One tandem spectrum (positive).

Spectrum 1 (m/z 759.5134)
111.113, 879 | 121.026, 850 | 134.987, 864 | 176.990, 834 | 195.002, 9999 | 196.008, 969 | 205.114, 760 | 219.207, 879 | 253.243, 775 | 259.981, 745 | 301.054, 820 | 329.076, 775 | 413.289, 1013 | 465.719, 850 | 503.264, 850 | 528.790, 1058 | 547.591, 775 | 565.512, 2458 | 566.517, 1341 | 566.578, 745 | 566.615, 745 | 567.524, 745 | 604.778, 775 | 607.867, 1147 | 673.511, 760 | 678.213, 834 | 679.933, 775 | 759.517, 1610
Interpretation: Tentative composition C39H77NaO10P+. (p = 0.63). Retention time: 204 s.
Assigned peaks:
- 121.026: C5H6NaO2+
- 195.002: C3H9NaO6P+
- 673.511: C36H75NaO7P+ loss of C3H2O3
- 759.517: C39H77NaO10P+ precursor

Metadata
Acquired on: maXis
Sample metadata: run type: blank
Title: Cave Bacteria Metabolic Profiling
Repository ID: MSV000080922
